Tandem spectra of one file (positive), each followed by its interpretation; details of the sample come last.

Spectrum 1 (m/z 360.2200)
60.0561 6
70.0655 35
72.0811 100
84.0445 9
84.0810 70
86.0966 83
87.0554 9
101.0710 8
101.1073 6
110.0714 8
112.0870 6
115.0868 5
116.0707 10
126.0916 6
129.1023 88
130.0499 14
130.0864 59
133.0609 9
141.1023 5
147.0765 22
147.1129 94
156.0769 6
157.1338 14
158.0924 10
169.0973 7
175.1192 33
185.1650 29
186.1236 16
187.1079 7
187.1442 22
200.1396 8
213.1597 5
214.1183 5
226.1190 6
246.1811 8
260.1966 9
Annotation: Fragments with one fitting formula: 158.0924 C6H12N3O2+, 157.1338 C8H17N2O+, 156.0769 C6H10N3O2+, 147.1129 C6H15N2O2+, 147.0765 C5H11N2O3+, 141.1023 C7H13N2O+, 130.0864 C6H12NO2+, 130.0499 C5H8NO3+, 126.0916 C7H12NO+, 116.0707 C5H10NO2+, 115.0868 C5H11N2O+, 112.0870 C5H10N3+, 110.0714 C5H8N3+, 101.1073 C5H13N2+, 101.0710 C4H9N2O+, 87.0554 C3H7N2O+, 86.0966 C5H12N+, 84.0810 C5H10N+, 84.0445 C4H6NO+, 72.0811 C4H10N+, 70.0655 C4H8N+. Possible markers: 86.0966 (leucine or isoleucine immonium), 84.0810 (lysine or pipecolate immonium), 70.0655 (proline immonium). Retention time: 18 s.

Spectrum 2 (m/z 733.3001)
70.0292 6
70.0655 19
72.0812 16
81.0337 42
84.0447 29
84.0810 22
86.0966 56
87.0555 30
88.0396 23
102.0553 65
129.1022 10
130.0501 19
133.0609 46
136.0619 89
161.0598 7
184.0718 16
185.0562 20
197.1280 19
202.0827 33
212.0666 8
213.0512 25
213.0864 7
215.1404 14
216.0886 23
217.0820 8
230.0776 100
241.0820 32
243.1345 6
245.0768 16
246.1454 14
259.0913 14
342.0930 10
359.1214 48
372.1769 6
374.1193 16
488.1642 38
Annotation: C28H45N8O15+; most likely C28H44N8O15 as [M+H]+. No structure assigned. This scan alone may not settle the call. (p = 0.85). Retention time: 33 s.
Assigned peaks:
  m/z 70.0292 C3H4NO+
  m/z 70.0655 C4H8N+
  m/z 72.0812 C4H10N+
  m/z 81.0337 C5H5O+
  m/z 84.0447 C4H6NO+
  m/z 84.0810 C5H10N+
  m/z 86.0966 C5H12N+
  m/z 87.0555 C3H7N2O+
  m/z 88.0396 C3H6NO2+
  m/z 102.0553 C4H8NO2+
  m/z 130.0501 C5H8NO3+
  m/z 133.0609 C4H9N2O3+
  m/z 136.0619 C5H6N5+
  m/z 161.0598 C10H9O2+
  m/z 184.0718 C7H10N3O3+
  m/z 185.0562 C7H9N2O4+
  m/z 197.1280 C10H17N2O2+
  m/z 202.0827 C7H12N3O4+
  m/z 212.0666 C8H10N3O4+
  m/z 213.0512 C8H9N2O5+
  m/z 216.0886 C10H10N5O+
  m/z 217.0820 C8H13N2O5+
  m/z 230.0776 C8H12N3O5+
  m/z 241.0820 C10H13N2O5+
  m/z 245.0768 C9H13N2O6+
  m/z 246.1454 C10H20N3O4+
  m/z 488.1642 C18H26N5O11+

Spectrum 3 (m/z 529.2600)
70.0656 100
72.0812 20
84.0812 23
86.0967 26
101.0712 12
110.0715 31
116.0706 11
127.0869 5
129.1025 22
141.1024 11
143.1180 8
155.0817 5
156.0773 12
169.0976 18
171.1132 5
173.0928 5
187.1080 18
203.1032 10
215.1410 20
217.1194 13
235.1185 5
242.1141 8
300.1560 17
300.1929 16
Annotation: Best ion formula, uncertain: C22H37N6O9+. This ion alone may not settle the call. (p = 0.61). Retention time: 43 s.
Assigned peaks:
  m/z 70.0656 C4H8N+
  m/z 72.0812 C4H10N+
  m/z 84.0812 C5H10N+
  m/z 86.0967 C5H12N+
  m/z 101.0712 C4H9N2O+
  m/z 110.0715 C5H8N3+
  m/z 116.0706 C5H10NO2+
  m/z 127.0869 C6H11N2O+
  m/z 141.1024 C7H13N2O+
  m/z 143.1180 C7H15N2O+
  m/z 155.0817 C7H11N2O2+
  m/z 156.0773 C6H10N3O2+
  m/z 169.0976 C8H13N2O2+
  m/z 171.1132 C8H15N2O2+
  m/z 173.0928 C7H13N2O3+
  m/z 187.1080 C8H15N2O3+
  m/z 203.1032 C8H15N2O4+
  m/z 242.1141 C10H16N3O4+
  m/z 300.1560 C13H22N3O5+
  m/z 300.1929 C14H26N3O4+

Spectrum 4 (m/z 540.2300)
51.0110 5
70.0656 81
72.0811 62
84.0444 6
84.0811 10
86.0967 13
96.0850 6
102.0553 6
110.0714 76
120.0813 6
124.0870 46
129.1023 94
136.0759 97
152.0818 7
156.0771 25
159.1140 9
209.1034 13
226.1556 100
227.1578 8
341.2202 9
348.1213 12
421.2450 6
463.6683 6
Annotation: C23H34N5O10+; most likely C23H33N5O10 as [M+H]+. No structure assigned. Class: Polypeptides. This scan alone may not settle the call. (p = 0.89). Retention time: 47 s.
Assigned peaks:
  m/z 70.0656 C4H8N+
  m/z 72.0811 C4H10N+
  m/z 84.0444 C4H6NO+
  m/z 84.0811 C5H10N+
  m/z 86.0967 C5H12N+
  m/z 102.0553 C4H8NO2+
  m/z 110.0714 C5H8N3+
  m/z 120.0813 C8H10N+
  m/z 124.0870 C6H10N3+
  m/z 136.0759 C8H10NO+
  m/z 152.0818 C7H10N3O+
  m/z 156.0771 C6H10N3O2+
  m/z 159.1140 C7H15N2O2+
  m/z 209.1034 C9H13N4O2+
  m/z 226.1556 C11H20N3O2+
  m/z 348.1213 C18H20O7+•
  m/z 421.2450 C21H33N4O5+

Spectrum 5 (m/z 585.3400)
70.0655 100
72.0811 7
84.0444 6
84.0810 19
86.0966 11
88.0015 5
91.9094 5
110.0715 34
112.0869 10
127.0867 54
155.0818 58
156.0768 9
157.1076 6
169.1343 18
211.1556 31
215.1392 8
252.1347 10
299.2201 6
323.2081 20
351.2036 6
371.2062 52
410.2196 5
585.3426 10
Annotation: Fragments with one fitting formula: 169.1343 C9H17N2O+, 156.0768 C6H10N3O2+, 155.0818 C7H11N2O2+, 127.0867 C6H11N2O+, 112.0869 C5H10N3+, 110.0715 C5H8N3+, 86.0966 C5H12N+, 84.0810 C5H10N+, 84.0444 C4H6NO+, 72.0811 C4H10N+, 70.0655 C4H8N+. Possible markers: 110.0715 (histidine immonium), 84.0810 (lysine or pipecolate immonium), 70.0655 (proline immonium). Ranked ion formulas (unconfirmed): C30H45N6O6+ (score 0.08, explains 97%). Retention time: 51 s.

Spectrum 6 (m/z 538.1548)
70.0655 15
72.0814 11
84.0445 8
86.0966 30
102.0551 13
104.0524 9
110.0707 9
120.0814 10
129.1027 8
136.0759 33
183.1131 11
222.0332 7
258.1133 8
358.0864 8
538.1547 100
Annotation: Fragments with one fitting formula: 136.0759 C8H10NO+, 120.0814 C8H10N+, 110.0707 C5H8N3+, 102.0551 C4H8NO2+, 86.0966 C5H12N+, 84.0445 C4H6NO+, 72.0814 C4H10N+, 70.0655 C4H8N+. Possible markers: 136.0759 (tyrosine immonium), 120.0814 (phenylalanine immonium), 110.0707 (histidine immonium). Retention time: 95 s.

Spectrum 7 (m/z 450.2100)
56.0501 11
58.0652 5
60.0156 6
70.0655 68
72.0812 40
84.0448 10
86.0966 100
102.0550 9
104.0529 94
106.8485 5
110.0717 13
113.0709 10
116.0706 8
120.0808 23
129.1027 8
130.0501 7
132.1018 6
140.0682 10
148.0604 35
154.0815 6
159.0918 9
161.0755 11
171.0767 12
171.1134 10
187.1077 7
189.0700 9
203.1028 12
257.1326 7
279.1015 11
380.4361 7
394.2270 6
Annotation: Fragments with one fitting formula: 171.1134 C8H15N2O2+, 171.0767 C7H11N2O3+, 159.0918 C10H11N2+, 130.0501 C5H8NO3+, 120.0808 C8H10N+, 116.0706 C5H10NO2+, 113.0709 C5H9N2O+, 102.0550 C4H8NO2+, 86.0966 C5H12N+, 84.0448 C4H6NO+, 72.0812 C4H10N+, 70.0655 C4H8N+, 56.0501 C3H6N+. Possible markers: 120.0808 (phenylalanine immonium), 86.0966 (leucine or isoleucine immonium), 70.0655 (proline immonium). Retention time: 99 s.

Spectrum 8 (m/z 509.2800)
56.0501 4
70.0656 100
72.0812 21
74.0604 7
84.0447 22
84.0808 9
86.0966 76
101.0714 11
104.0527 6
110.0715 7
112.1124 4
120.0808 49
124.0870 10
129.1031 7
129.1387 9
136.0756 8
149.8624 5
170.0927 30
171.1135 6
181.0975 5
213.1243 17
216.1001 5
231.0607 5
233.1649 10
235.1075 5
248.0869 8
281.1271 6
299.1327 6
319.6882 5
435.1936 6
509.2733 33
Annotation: Fragments with one fitting formula: 171.1135 C8H15N2O2+, 170.0927 C7H12N3O2+, 129.1387 C7H17N2+, 124.0870 C6H10N3+, 120.0808 C8H10N+, 110.0715 C5H8N3+, 101.0714 C4H9N2O+, 86.0966 C5H12N+, 84.0808 C5H10N+, 84.0447 C4H6NO+, 74.0604 C3H8NO+, 72.0812 C4H10N+, 70.0656 C4H8N+. Possible markers: 120.0808 (phenylalanine immonium), 86.0966 (leucine or isoleucine immonium), 84.0447 (glutamate or glutamine fragment). Ranked ion formulas (unconfirmed): C25H41N4O5S+ (score 0.15, explains 100%). Retention time: 107 s.

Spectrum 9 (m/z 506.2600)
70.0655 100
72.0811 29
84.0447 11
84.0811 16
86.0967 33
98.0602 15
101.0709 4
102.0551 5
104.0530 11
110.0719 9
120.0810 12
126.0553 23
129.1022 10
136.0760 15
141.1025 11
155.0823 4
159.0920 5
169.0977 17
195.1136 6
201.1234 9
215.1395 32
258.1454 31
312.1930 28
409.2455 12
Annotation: Best ion formula, uncertain: C22H37N5NaO7+. This ion alone may not settle the call. (p = 0.77). Retention time: 119 s.
Assigned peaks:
  m/z 70.0655 C4H8N+
  m/z 72.0811 C4H10N+
  m/z 84.0447 C4H6NO+
  m/z 84.0811 C5H10N+
  m/z 86.0967 C5H12N+
  m/z 98.0602 C5H8NO+
  m/z 101.0709 C4H9N2O+
  m/z 102.0551 C4H8NO2+
  m/z 110.0719 C5H8N3+
  m/z 120.0810 C8H10N+
  m/z 126.0553 C6H8NO2+
  m/z 136.0760 C8H10NO+
  m/z 141.1025 C7H13N2O+
  m/z 155.0823 C7H11N2O2+
  m/z 159.0920 C10H11N2+
  m/z 169.0977 C8H13N2O2+
  m/z 195.1136 C10H15N2O2+
  m/z 201.1234 C9H17N2O3+
  m/z 215.1395 C10H19N2O3+
  m/z 258.1454 C11H20N3O4+
  m/z 409.2455 C20H33N4O5+ (C2H4NNaO2 lost)

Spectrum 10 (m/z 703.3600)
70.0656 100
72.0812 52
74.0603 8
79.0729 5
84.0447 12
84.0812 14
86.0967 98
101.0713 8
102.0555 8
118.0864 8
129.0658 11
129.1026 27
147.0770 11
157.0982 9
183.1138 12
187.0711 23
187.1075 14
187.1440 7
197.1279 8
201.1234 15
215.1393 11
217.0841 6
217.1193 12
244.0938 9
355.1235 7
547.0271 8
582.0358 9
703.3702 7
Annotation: Fragments with one fitting formula: 147.0770 C5H11N2O3+, 129.0658 C5H9N2O2+, 118.0864 C5H12NO2+, 102.0555 C4H8NO2+, 101.0713 C4H9N2O+, 86.0967 C5H12N+, 84.0812 C5H10N+, 84.0447 C4H6NO+, 74.0603 C3H8NO+, 72.0812 C4H10N+, 70.0656 C4H8N+. Possible markers: 86.0967 (leucine or isoleucine immonium), 70.0656 (proline immonium). Ranked ion formulas (unconfirmed): C40H51N2O9+ (score 0.08, explains 93%). Retention time: 130 s.

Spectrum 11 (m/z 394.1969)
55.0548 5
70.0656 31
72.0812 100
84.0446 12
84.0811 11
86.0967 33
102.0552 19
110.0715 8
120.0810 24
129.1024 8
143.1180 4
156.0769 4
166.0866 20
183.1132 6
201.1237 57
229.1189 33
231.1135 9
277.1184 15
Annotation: [M+H]+ of C19H27N3O6; a weak lead is Val-Glu-Phe, CC(C)C(N)C(=O)NC(CCC(=O)O)C(=O)NC(Cc1ccccc1)C(=O)O or something close to it. Class: Carboxylic acids and derivatives. (p = 0.70). Retention time: 148 s.
Assigned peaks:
  m/z 55.0548 C4H7+
  m/z 70.0656 C4H8N+
  m/z 72.0812 C4H10N+
  m/z 84.0446 C4H6NO+
  m/z 84.0811 C5H10N+
  m/z 86.0967 C5H12N+
  m/z 102.0552 C4H8NO2+
  m/z 110.0715 C5H8N3+
  m/z 120.0810 C8H10N+
  m/z 143.1180 C7H15N2O+
  m/z 156.0769 C6H10N3O2+
  m/z 166.0866 C9H12NO2+
  m/z 183.1132 C9H15N2O2+
  m/z 201.1237 C9H17N2O3+
  m/z 229.1189 C10H17N2O4+
  m/z 231.1135 C13H15N2O2+
  m/z 277.1184 C14H17N2O4+
Chance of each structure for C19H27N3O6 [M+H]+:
  70% Val-Glu-Phe, CC(C)C(N)C(=O)NC(CCC(=O)O)C(=O)NC(Cc1ccccc1)C(=O)O
  30% not listed

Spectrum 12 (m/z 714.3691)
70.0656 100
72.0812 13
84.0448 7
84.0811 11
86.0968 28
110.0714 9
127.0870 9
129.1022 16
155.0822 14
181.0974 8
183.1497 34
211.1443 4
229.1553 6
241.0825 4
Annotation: Fragments with one fitting formula: 155.0822 C7H11N2O2+, 127.0870 C6H11N2O+, 110.0714 C5H8N3+, 86.0968 C5H12N+, 84.0811 C5H10N+, 84.0448 C4H6NO+, 72.0812 C4H10N+, 70.0656 C4H8N+. Possible markers: 86.0968 (leucine or isoleucine immonium), 70.0656 (proline immonium). Retention time: 149 s.

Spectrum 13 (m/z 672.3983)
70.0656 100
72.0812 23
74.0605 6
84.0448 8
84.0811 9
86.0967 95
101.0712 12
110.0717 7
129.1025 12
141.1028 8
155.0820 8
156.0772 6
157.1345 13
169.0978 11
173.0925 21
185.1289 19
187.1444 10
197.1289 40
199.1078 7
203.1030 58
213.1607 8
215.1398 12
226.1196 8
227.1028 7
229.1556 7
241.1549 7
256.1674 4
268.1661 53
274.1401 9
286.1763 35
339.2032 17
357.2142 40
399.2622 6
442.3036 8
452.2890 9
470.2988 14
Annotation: Fragments with one fitting formula: 173.0925 C7H13N2O3+, 169.0978 C8H13N2O2+, 157.1345 C8H17N2O+, 155.0820 C7H11N2O2+, 141.1028 C7H13N2O+, 101.0712 C4H9N2O+, 86.0967 C5H12N+, 84.0811 C5H10N+, 84.0448 C4H6NO+, 74.0605 C3H8NO+, 72.0812 C4H10N+, 70.0656 C4H8N+. Possible markers: 86.0967 (leucine or isoleucine immonium), 70.0656 (proline immonium). Retention time: 150 s.

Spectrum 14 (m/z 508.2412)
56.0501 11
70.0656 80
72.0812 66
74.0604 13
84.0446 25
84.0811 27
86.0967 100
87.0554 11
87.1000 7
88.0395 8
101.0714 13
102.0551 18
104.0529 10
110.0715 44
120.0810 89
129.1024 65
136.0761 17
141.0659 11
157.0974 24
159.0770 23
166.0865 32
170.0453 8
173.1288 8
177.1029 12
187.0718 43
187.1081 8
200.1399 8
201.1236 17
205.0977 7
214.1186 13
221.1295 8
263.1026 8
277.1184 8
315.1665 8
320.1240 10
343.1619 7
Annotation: [M+H]+ of C23H33N5O8; a weak lead is Asn-Leu-Phe-Asp, CC(C)CC(NC(=O)C(N)CC(N)=O)C(=O)NC(Cc1ccccc1)C(=O)NC(CC(=O)O)C(=O)O or something close to it. (p = 0.50). Retention time: 153 s.
Assigned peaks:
  m/z 56.0501 C3H6N+
  m/z 70.0656 C4H8N+
  m/z 72.0812 C4H10N+
  m/z 74.0604 C3H8NO+
  m/z 84.0446 C4H6NO+
  m/z 84.0811 C5H10N+
  m/z 86.0967 C5H12N+
  m/z 87.0554 C3H7N2O+
  m/z 88.0395 C3H6NO2+
  m/z 101.0714 C4H9N2O+
  m/z 102.0551 C4H8NO2+
  m/z 110.0715 C5H8N3+
  m/z 120.0810 C8H10N+
  m/z 136.0761 C8H10NO+
  m/z 141.0659 C6H9N2O2+
  m/z 157.0974 C7H13N2O2+
  m/z 159.0770 C6H11N2O3+
  m/z 166.0865 C9H12NO2+
  m/z 170.0453 C7H8NO4+
  m/z 173.1288 C8H17N2O2+
  m/z 177.1029 C10H13N2O+
  m/z 187.0718 C7H11N2O4+
  m/z 187.1081 C8H15N2O3+
  m/z 200.1399 C9H18N3O2+
  m/z 201.1236 C9H17N2O3+
  m/z 205.0977 C11H13N2O2+
  m/z 214.1186 C9H16N3O3+
  m/z 221.1295 C12H17N2O2+
  m/z 263.1026 C13H15N2O4+
  m/z 277.1184 C14H17N2O4+
  m/z 315.1665 C13H23N4O5+
  m/z 320.1240 C15H18N3O5+
  m/z 343.1619 C14H23N4O6+

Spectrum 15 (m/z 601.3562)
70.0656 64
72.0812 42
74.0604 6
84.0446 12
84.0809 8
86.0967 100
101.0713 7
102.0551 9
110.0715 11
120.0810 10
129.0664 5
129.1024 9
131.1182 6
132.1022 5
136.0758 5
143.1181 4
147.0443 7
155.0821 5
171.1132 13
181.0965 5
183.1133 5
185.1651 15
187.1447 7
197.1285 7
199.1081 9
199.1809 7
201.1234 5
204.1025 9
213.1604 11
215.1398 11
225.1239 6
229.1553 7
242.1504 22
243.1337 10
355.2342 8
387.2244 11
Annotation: Fragments with one fitting formula: 171.1132 C8H15N2O2+, 155.0821 C7H11N2O2+, 131.1182 C6H15N2O+, 120.0810 C8H10N+, 110.0715 C5H8N3+, 102.0551 C4H8NO2+, 101.0713 C4H9N2O+, 86.0967 C5H12N+, 84.0809 C5H10N+, 84.0446 C4H6NO+, 74.0604 C3H8NO+, 72.0812 C4H10N+, 70.0656 C4H8N+. Possible markers: 86.0967 (leucine or isoleucine immonium), 70.0656 (proline immonium). Ranked ion formulas (unconfirmed): C27H49N6O9+ (score 0.33, explains 100%). Retention time: 167 s.

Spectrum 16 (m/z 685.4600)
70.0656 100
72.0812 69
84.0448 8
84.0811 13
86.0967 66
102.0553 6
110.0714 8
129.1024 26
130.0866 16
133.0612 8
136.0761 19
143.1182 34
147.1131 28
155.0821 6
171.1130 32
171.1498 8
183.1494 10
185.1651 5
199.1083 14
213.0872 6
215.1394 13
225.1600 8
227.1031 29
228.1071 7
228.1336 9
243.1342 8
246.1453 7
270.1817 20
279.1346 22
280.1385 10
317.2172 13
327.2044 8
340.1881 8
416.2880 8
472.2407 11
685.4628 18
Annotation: C32H61N8O8+; most likely C32H60N8O8 as [M+H]+. No structure assigned. (p = 0.78). Retention time: 168 s.
Assigned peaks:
  m/z 70.0656 C4H8N+
  m/z 72.0812 C4H10N+
  m/z 84.0448 C4H6NO+
  m/z 84.0811 C5H10N+
  m/z 86.0967 C5H12N+
  m/z 102.0553 C4H8NO2+
  m/z 110.0714 C5H8N3+
  m/z 130.0866 C6H12NO2+
  m/z 133.0612 C4H9N2O3+
  m/z 136.0761 C8H10NO+
  m/z 143.1182 C7H15N2O+
  m/z 147.1131 C6H15N2O2+
  m/z 155.0821 C7H11N2O2+
  m/z 171.1130 C8H15N2O2+
  m/z 171.1498 C9H19N2O+
  m/z 183.1494 C10H19N2O+
  m/z 185.1651 C10H21N2O+
  m/z 199.1083 C9H15N2O3+
  m/z 213.0872 C9H13N2O4+
  m/z 215.1394 C10H19N2O3+
  m/z 225.1600 C12H21N2O2+
  m/z 227.1031 C10H15N2O4+
  m/z 243.1342 C11H19N2O4+
  m/z 246.1453 C10H20N3O4+
  m/z 270.1817 C13H24N3O3+
  m/z 416.2880 C19H38N5O5+
  m/z 472.2407 C20H34N5O8+
  m/z 685.4628 precursor

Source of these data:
Source: Mus musculus
Mass spectrometer: Q Exactive
Method: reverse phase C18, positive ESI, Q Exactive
Material: jejunum
Extract: methanol-water (1:1)
Data set: ABX 3D Mouse Plates 1-16
